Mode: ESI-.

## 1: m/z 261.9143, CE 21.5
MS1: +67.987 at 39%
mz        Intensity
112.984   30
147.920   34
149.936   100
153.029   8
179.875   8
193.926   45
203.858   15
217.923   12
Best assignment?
Likely inorganic or metal-containing ion. Confidence 0.80. Eluted at 23.5 min.

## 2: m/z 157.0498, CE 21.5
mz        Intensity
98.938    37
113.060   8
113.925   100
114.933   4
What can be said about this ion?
Likely inorganic or metal-containing ion. Confidence 0.80. The spectrum may be mixed. Eluted at 23.5 min.

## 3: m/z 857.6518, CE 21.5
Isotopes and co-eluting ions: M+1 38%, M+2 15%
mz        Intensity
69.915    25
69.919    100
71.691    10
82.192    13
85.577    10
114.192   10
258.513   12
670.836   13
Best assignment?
Tentative composition C52H89O9-. This scan alone may not settle the call. Some main peaks are unassigned, so the spectrum may be mixed. Eluted at 23.5 min.

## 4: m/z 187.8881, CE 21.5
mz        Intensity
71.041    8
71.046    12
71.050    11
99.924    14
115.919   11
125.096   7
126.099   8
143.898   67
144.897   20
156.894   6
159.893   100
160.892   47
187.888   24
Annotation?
Likely inorganic or metal-containing ion. Confidence 0.80. Eluted at 23.5 min.

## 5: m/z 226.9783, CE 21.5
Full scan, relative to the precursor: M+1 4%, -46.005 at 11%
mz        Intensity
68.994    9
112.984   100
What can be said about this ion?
Likely inorganic or metal-containing ion. This scan alone may not settle the call. Confidence 0.78. Eluted at 23.5 min.

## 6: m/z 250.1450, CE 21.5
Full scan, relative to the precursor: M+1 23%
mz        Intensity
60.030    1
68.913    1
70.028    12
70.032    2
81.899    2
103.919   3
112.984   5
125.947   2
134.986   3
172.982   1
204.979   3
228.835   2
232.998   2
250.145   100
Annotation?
Likely inorganic or metal-containing ion. This scan alone may not settle the call. Confidence 0.78. Eluted at 23.5 min.

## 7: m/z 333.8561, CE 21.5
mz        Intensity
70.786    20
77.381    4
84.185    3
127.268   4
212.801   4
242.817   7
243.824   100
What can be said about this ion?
Likely inorganic or metal-containing ion. This scan alone may not settle the call. Confidence 0.78. Eluted at 23.5 min.

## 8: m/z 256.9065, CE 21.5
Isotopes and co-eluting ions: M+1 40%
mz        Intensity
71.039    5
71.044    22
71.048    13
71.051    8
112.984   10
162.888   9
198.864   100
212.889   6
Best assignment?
Likely inorganic or metal-containing ion. This scan alone may not settle the call. Confidence 0.78. Eluted at 23.5 min.

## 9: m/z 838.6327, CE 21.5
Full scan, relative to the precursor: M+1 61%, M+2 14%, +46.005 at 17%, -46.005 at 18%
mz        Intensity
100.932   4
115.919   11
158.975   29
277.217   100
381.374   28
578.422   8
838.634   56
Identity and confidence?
Tentative composition C48H89NO8P-. Confidence 0.81. Eluted at 23.5 min.
Fragment ions: 838.634: C48H89NO8P- precursor; 381.374: C25H49O2-; 277.217: C18H29O2-

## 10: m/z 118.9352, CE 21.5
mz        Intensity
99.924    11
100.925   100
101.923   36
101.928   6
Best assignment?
Likely inorganic or metal-containing ion. Confidence 0.80. The spectrum may be mixed. Eluted at 23.5 min.

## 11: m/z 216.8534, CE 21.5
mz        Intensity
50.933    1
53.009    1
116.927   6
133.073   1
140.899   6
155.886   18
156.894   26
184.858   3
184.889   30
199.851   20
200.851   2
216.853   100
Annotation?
Likely inorganic or metal-containing ion. Confidence 0.80. The spectrum may be mixed. Eluted at 23.5 min.

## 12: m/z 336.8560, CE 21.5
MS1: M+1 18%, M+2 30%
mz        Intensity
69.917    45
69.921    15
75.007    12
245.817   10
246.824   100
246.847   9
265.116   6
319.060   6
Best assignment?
Likely inorganic or metal-containing ion. Confidence 0.80. Eluted at 23.5 min.

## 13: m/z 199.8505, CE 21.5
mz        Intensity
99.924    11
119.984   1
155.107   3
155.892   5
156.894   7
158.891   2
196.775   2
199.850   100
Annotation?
Likely inorganic or metal-containing ion. Confidence 0.80. Eluted at 23.5 min.

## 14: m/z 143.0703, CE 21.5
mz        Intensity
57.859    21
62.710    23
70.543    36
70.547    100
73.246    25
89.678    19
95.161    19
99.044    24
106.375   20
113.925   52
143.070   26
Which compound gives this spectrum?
Likely inorganic or metal-containing ion. This scan alone may not settle the call. Confidence 0.78. The spectrum may be mixed. Eluted at 23.6 min.

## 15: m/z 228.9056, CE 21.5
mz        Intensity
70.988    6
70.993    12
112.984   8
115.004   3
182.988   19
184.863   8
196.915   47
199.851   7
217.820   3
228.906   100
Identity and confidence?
Likely inorganic or metal-containing ion. Confidence 0.80. Eluted at 23.5 min.

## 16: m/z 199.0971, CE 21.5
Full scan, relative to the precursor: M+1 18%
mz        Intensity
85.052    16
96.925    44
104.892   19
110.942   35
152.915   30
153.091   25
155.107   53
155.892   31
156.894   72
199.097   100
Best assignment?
Precursor loses CO2 to 155.107, CH2O2 to 153.091. Eluted at 23.6 min.

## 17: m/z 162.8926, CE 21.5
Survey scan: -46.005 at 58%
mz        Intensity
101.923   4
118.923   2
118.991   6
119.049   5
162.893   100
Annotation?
Likely inorganic or metal-containing ion. This scan alone may not settle the call. Confidence 0.78. Eluted at 23.5 min.

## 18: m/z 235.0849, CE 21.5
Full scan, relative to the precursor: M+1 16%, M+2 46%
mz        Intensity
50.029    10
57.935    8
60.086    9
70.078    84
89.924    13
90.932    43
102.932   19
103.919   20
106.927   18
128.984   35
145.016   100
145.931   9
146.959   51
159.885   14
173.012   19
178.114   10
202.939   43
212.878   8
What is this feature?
Likely inorganic or metal-containing ion. This scan alone may not settle the call. Confidence 0.78. Eluted at 23.5 min.

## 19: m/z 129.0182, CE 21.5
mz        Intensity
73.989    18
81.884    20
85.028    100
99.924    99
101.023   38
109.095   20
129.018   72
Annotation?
Likely inorganic or metal-containing ion. This scan alone may not settle the call. Confidence 0.78. The spectrum may be mixed. Eluted at 23.5 min.

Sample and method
Organism or sample type: Solanum lycopersicum
Mass spectrometer: Thermo Q Exactive Plus Orbitrap
Preparation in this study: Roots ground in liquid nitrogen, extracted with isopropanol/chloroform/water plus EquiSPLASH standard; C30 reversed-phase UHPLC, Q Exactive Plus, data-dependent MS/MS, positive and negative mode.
Strain: Moneymaker
Treatment: control (no waterlogging)
Extract: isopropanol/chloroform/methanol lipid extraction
Material: roots
Method: C30 reversed phase, negative mode
Study: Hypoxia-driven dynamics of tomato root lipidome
